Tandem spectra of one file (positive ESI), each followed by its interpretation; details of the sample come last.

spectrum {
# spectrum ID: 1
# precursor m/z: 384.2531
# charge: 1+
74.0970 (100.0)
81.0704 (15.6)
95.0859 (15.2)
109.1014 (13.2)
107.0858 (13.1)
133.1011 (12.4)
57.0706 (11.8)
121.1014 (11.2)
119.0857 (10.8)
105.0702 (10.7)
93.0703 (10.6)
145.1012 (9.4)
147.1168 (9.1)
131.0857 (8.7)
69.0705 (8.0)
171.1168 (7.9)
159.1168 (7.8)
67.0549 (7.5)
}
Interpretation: Ion formula probably C24H34NO3+. It comes off at 9.2 min.
Annotated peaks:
119.0857: C9H11+
109.1014: C8H13+
107.0858: C8H11+
105.0702: C8H9+
95.0859: C7H11+
93.0703: C7H9+
81.0704: C6H9+
74.0970: C4H12N+
69.0705: C5H9+
67.0549: C5H7+
57.0706: C4H9+

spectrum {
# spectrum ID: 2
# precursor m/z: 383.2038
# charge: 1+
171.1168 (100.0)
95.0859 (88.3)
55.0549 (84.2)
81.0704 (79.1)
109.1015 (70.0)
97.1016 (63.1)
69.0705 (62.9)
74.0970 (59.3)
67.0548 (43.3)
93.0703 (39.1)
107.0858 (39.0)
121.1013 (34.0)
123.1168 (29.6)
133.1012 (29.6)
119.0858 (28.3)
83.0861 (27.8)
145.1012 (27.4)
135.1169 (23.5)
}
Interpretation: Small ions: 123.1168 C9H15+, 119.0858 C9H11+, 109.1015 C8H13+, 107.0858 C8H11+, 97.1016 C7H13+, 95.0859 C7H11+, 93.0703 C7H9+, 83.0861 C6H11+, 81.0704 C6H9+. It comes off at 9.2 min.

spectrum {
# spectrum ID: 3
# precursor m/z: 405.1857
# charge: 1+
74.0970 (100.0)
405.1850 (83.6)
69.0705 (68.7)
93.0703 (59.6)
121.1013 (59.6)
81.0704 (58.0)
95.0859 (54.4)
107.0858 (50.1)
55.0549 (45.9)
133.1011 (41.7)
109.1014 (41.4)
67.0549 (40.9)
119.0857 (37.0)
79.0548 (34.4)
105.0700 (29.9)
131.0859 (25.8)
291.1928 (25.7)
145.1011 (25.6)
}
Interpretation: Small ions: 119.0857 C9H11+, 109.1014 C8H13+, 107.0858 C8H11+, 105.0700 C8H9+, 95.0859 C7H11+, 93.0703 C7H9+, 81.0704 C6H9+, 79.0548 C6H7+. It comes off at 9.2 min.

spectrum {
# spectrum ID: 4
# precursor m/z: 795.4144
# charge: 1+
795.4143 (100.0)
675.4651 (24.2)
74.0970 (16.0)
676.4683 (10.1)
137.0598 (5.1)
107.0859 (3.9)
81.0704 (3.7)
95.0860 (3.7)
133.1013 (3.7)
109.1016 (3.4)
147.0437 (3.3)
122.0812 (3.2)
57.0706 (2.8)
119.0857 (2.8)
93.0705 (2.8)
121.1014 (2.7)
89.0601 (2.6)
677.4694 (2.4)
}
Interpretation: Small ions: 137.0598 C8H9O2+, 122.0812 C4H12NO3+, 119.0857 C9H11+, 109.1016 C8H13+, 107.0859 C8H11+, 95.0860 C7H11+, 89.0601 C4H9O2+, 81.0704 C6H9+. It comes off at 9.2 min.

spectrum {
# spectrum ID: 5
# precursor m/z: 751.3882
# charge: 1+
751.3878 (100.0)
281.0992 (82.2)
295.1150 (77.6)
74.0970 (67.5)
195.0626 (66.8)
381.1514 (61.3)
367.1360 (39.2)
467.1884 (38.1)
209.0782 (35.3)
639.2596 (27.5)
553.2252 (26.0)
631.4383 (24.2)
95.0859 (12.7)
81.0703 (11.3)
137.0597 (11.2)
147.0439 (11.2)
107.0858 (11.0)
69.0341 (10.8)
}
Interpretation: Small ions: 107.0858 C8H11+, 95.0859 C7H11+, 81.0703 C6H9+, 74.0970 C4H12N+. It comes off at 9.2 min.

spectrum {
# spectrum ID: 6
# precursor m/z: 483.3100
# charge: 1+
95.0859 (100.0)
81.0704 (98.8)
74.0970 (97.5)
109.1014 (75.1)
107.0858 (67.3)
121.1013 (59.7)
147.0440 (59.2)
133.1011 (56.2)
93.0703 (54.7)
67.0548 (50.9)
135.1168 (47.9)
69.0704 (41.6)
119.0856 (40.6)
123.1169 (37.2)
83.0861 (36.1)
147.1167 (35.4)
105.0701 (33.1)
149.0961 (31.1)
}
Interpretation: Ion formula probably C30H43O5+. Another ion of the same compound would help confirm this. It comes off at 9.3 min.
Annotated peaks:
147.0440: C9H7O2+
123.1169: C9H15+
119.0856: C9H11+
109.1014: C8H13+
107.0858: C8H11+
105.0701: C8H9+
95.0859: C7H11+
93.0703: C7H9+
83.0861: C6H11+
81.0704: C6H9+
69.0704: C5H9+
67.0548: C5H7+

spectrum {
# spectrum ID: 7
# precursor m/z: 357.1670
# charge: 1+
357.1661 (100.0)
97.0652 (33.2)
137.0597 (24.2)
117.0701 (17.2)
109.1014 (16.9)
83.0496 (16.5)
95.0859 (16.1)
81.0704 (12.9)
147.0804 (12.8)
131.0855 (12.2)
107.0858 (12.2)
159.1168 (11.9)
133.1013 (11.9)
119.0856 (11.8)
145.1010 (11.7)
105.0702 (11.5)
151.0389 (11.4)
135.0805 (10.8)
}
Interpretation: Ion formula probably C19H26NaO5+. It comes off at 9.3 min.
Annotated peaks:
357.1661: precursor
151.0389: C8H7O3+
137.0597: C8H9O2+
135.0805: C9H11O+
119.0856: C9H11+
117.0701: C9H9+
109.1014: C8H13+
107.0858: C8H11+
105.0702: C8H9+
97.0652: C6H9O+
95.0859: C7H11+
83.0496: C5H7O+
81.0704: C6H9+

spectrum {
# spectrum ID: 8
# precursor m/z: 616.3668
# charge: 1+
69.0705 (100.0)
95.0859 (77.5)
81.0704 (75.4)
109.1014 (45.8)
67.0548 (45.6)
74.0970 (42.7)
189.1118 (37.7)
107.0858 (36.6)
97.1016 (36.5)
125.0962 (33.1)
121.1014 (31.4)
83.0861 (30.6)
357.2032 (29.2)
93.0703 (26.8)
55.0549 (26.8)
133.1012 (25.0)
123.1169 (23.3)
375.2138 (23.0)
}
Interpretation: Small ions: 125.0962 C8H13O+, 123.1169 C9H15+, 109.1014 C8H13+, 107.0858 C8H11+, 97.1016 C7H13+, 95.0859 C7H11+, 93.0703 C7H9+, 83.0861 C6H11+, 81.0704 C6H9+. It comes off at 9.3 min.

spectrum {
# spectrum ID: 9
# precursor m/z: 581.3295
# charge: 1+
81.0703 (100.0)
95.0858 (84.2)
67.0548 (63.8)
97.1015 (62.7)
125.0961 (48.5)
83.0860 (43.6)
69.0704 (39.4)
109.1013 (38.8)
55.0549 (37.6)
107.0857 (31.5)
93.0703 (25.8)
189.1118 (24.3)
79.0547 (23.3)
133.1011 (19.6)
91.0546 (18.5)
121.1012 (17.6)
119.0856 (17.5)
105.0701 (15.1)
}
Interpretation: Small ions: 125.0961 C8H13O+, 119.0856 C9H11+, 109.1013 C8H13+, 107.0857 C8H11+, 105.0701 C8H9+, 97.1015 C7H13+, 95.0858 C7H11+, 93.0703 C7H9+, 91.0546 C7H7+, 83.0860 C6H11+, 81.0703 C6H9+, 79.0547 C6H7+. It comes off at 9.3 min.

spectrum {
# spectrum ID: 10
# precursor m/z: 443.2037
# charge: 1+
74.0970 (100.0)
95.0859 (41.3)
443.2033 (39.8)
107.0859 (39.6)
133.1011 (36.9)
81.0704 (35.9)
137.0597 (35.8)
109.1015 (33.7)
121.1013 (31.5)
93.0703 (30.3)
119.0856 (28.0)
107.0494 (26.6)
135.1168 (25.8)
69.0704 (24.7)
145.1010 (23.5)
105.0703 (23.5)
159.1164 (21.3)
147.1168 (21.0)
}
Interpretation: Small ions: 119.0856 C9H11+, 109.1015 C8H13+, 107.0859 C8H11+, 107.0494 C7H7O+, 105.0703 C8H9+, 95.0859 C7H11+, 93.0703 C7H9+, 81.0704 C6H9+. It comes off at 9.4 min.

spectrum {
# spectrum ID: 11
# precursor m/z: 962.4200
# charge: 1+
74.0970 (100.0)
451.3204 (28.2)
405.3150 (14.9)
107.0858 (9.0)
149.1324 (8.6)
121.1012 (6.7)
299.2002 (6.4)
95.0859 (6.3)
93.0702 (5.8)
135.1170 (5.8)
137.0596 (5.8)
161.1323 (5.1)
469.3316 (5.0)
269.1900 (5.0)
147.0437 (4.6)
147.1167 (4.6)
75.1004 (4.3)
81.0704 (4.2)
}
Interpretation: Small ions: 161.1323 C12H17+, 149.1324 C11H17+, 107.0858 C8H11+, 95.0859 C7H11+, 93.0702 C7H9+, 74.0970 C4H12N+. It comes off at 9.4 min.

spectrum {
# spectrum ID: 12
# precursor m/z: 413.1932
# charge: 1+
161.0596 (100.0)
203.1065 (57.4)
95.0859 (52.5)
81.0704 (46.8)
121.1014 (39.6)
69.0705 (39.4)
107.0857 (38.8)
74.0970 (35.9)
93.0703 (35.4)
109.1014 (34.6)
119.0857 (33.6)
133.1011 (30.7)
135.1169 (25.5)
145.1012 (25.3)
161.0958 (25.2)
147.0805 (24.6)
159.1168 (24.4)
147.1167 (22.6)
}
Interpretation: Ion formula probably C22H30NaO6+. It comes off at 9.4 min.
Annotated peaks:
203.1065: C13H15O2+
161.0958: C11H13O+
161.0596: C10H9O2+
119.0857: C9H11+
109.1014: C8H13+
107.0857: C8H11+
95.0859: C7H11+
93.0703: C7H9+
81.0704: C6H9+
69.0705: C5H9+

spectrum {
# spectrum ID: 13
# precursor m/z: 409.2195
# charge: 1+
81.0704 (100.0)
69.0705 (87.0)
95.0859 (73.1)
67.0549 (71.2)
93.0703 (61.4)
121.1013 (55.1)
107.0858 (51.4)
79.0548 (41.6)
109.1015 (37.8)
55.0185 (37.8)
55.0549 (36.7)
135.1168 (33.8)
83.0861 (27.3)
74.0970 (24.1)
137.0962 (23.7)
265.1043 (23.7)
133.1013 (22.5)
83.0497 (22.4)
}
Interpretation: Ion formula probably C20H34NaO7+. The call may need more than this one scan. It comes off at 9.4 min.
Annotated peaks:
265.1043: C12H18NaO5+ (C8H16O2 lost)
137.0962: C9H13O+
109.1015: C8H13+
107.0858: C8H11+
95.0859: C7H11+
93.0703: C7H9+
83.0861: C6H11+
83.0497: C5H7O+
81.0704: C6H9+
79.0548: C6H7+
69.0705: C5H9+
67.0549: C5H7+
55.0549: C4H7+
55.0185: C3H3O+

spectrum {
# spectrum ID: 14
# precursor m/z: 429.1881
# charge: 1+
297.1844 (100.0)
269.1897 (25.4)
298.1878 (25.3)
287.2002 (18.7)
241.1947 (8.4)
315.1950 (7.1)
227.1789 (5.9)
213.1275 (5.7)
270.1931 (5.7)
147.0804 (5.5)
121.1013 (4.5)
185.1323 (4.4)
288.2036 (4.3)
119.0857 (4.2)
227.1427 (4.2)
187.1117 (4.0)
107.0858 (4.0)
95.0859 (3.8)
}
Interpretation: Ranked ion formulas (unconfirmed): C22H30NaO7+ (80% of fragment height). It comes off at 9.5 min.

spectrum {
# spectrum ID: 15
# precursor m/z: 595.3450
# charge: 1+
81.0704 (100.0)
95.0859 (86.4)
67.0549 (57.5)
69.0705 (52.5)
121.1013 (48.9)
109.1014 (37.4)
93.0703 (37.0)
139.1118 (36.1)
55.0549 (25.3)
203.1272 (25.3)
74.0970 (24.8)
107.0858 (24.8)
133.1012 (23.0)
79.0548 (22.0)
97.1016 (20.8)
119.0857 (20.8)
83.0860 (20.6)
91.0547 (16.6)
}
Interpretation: Small ions: 139.1118 C9H15O+, 119.0857 C9H11+, 109.1014 C8H13+, 107.0858 C8H11+, 97.1016 C7H13+, 95.0859 C7H11+, 93.0703 C7H9+, 91.0547 C7H7+, 83.0860 C6H11+, 81.0704 C6H9+, 79.0548 C6H7+. It comes off at 9.5 min.

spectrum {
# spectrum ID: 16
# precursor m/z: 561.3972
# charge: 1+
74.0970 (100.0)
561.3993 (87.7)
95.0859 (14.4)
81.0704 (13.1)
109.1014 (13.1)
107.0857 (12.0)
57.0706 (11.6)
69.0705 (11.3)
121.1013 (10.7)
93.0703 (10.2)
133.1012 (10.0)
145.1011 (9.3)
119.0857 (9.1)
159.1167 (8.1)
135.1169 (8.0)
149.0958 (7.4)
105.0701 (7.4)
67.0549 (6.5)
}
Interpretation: Ion formula probably C28H58NaO9+. Another ion of the same compound would help confirm this. It comes off at 9.5 min.
Annotated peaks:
561.3993: precursor
119.0857: C9H11+
109.1014: C8H13+
107.0857: C8H11+
105.0701: C8H9+
95.0859: C7H11+
93.0703: C7H9+
81.0704: C6H9+
69.0705: C5H9+
67.0549: C5H7+
57.0706: C4H9+

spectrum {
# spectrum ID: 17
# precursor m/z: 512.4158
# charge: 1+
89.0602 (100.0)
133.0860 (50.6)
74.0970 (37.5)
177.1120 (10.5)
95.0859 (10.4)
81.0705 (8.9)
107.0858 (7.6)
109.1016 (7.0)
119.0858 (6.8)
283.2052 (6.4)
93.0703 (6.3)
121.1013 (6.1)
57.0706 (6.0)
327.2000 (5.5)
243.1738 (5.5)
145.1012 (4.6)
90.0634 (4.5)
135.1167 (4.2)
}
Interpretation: Ion formula probably C26H58NO8+. Class: Organooxygen compounds. It comes off at 9.5 min.
Annotated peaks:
243.1738: C17H23O+
177.1120: C8H17O4+
119.0858: C9H11+
109.1016: C8H13+
107.0858: C8H11+
95.0859: C7H11+
93.0703: C7H9+
89.0602: C4H9O2+
81.0705: C6H9+
57.0706: C4H9+

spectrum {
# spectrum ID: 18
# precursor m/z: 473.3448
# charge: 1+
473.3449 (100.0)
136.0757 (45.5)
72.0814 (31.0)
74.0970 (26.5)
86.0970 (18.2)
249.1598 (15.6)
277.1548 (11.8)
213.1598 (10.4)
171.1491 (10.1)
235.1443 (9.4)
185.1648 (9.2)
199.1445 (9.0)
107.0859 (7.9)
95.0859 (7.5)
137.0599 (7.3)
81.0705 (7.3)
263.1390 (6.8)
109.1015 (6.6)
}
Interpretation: Small ions: 171.1491 C9H19N2O+, 137.0599 C8H9O2+, 136.0757 C8H10NO+, 109.1015 C8H13+, 107.0859 C8H11+, 95.0859 C7H11+, 86.0970 C5H12N+. It comes off at 9.6 min.

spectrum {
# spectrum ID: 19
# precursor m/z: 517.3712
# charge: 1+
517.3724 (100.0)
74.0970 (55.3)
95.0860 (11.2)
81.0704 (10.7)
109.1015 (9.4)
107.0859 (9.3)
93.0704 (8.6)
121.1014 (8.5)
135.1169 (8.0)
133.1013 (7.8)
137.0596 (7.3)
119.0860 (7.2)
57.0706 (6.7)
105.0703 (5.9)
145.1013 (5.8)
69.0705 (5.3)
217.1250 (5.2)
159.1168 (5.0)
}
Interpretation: Likely formula C26H54O8 ([M+Na]+, ion C26H54NaO8+). Class: Organooxygen compounds. Another ion of the same compound would help confirm this. It comes off at 9.6 min.
Annotated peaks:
517.3724: precursor
137.0596: C8H9O2+
119.0860: C9H11+
109.1015: C8H13+
107.0859: C8H11+
105.0703: C8H9+
95.0860: C7H11+
93.0704: C7H9+
81.0704: C6H9+
69.0705: C5H9+
57.0706: C4H9+

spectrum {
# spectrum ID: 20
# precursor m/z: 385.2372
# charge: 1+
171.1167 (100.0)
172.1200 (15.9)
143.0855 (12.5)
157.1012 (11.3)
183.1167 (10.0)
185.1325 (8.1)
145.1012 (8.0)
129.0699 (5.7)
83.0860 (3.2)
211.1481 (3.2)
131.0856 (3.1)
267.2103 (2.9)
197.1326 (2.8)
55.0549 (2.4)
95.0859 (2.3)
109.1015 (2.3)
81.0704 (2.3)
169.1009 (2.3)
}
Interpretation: Likely formula C24H32O4 ([M+H]+, ion C24H33O4+). Class: Prenol lipids. It comes off at 9.6 min.
Annotated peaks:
185.1325: C14H17+
183.1167: C14H15+
143.0855: C11H11+
129.0699: C10H9+
Possible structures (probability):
Abiesadine i, CC(C)(O)c1ccc2c(c1)CCC1C(C)(COC(=O)CCC(=O)O)CCCC21C as [M+H-H2O]+, p=0.09
C=C(C)c1ccc2c(c1)CCC1C(C)(COC(=O)CCC(=O)O)CCCC21C as [M+H]+ (in silico), p=0.03
not listed, p=0.88

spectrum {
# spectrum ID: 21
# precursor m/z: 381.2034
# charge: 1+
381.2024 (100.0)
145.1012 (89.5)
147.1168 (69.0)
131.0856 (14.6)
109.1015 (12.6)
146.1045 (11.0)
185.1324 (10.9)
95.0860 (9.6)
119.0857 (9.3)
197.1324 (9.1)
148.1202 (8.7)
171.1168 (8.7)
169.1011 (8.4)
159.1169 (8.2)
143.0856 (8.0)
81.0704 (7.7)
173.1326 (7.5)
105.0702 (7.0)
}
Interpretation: Ion formula probably C22H30NaO4+. Another ion of the same compound would help confirm this. It comes off at 9.7 min.
Annotated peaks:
381.2024: precursor
197.1324: C15H17+ (C7H13NaO4 lost)
185.1324: C14H17+ (C8H13NaO4 lost)
169.1011: C13H13+
143.0856: C11H11+
119.0857: C9H11+
109.1015: C8H13+
105.0702: C8H9+
95.0860: C7H11+
81.0704: C6H9+

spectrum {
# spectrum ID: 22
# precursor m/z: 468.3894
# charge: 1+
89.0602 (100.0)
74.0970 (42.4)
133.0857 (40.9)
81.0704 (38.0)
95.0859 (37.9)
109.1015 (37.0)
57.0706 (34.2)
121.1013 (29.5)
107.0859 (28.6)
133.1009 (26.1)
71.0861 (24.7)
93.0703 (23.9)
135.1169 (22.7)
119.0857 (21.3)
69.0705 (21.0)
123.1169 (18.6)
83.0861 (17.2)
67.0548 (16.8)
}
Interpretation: Ion formula probably C24H54NO7+. A better scan would help confirm this. It comes off at 9.7 min.
Annotated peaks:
123.1169: C9H15+
119.0857: C9H11+
109.1015: C8H13+
107.0859: C8H11+
95.0859: C7H11+
93.0703: C7H9+
83.0861: C6H11+
81.0704: C6H9+
71.0861: C5H11+
69.0705: C5H9+
67.0548: C5H7+
57.0706: C4H9+

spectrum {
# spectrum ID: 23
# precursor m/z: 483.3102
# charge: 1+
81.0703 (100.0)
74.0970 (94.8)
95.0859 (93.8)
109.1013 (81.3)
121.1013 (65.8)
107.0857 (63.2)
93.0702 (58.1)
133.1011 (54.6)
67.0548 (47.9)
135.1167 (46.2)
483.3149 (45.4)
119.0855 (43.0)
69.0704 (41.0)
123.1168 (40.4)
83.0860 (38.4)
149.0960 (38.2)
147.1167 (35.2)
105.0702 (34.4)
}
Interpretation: Ion formula probably C30H43O5+. Another ion of the same compound would help confirm this. It comes off at 9.7 min.
Annotated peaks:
483.3149: precursor
123.1168: C9H15+
119.0855: C9H11+
109.1013: C8H13+
107.0857: C8H11+
105.0702: C8H9+
95.0859: C7H11+
93.0702: C7H9+
83.0860: C6H11+
81.0703: C6H9+
69.0704: C5H9+
67.0548: C5H7+

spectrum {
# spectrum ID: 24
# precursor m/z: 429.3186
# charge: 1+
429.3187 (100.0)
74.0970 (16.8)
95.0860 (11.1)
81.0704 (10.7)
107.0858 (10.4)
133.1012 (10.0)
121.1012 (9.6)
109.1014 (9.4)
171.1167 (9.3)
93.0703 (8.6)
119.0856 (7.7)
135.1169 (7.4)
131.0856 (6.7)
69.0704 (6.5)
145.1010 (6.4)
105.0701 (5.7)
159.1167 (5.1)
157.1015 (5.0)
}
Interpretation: Likely formula C22H46O6 ([M+Na]+, ion C22H46NaO6+). Another ion of the same compound would help confirm this. It comes off at 9.7 min.
Annotated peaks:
429.3187: precursor
119.0856: C9H11+
109.1014: C8H13+
107.0858: C8H11+
105.0701: C8H9+
95.0860: C7H11+
93.0703: C7H9+
81.0704: C6H9+
69.0704: C5H9+

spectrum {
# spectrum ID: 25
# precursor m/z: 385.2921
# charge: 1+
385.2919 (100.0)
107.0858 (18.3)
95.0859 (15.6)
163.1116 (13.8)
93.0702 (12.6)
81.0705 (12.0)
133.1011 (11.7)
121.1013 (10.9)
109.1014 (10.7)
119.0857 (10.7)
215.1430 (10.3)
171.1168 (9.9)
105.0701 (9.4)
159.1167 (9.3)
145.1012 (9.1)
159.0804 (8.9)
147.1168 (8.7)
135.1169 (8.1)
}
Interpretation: Tentatively 3,6,9,12-Tetraoxatetracosan-1-ol, CCCCCCCCCCCCOCCOCCOCCOCCO or a related isomer (C20H42O5, [M+Na]+). Class: Organooxygen compounds. Another ion of the same compound would help confirm this. It comes off at 9.7 min.
Annotated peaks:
385.2919: precursor
163.1116: C11H15O+
119.0857: C9H11+
109.1014: C8H13+
107.0858: C8H11+
105.0701: C8H9+
95.0859: C7H11+
93.0702: C7H9+
81.0705: C6H9+

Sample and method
Source given for the study: environmental samples
Acquired on: Q Exactive HF
Preparation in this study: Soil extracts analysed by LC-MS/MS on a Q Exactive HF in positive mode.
Material: forest soil
Method: positive mode LC-MS/MS, Q Exactive HF
Setting: forest
Study: Tuebingen Forest Soil Meta-Metabolome
Repository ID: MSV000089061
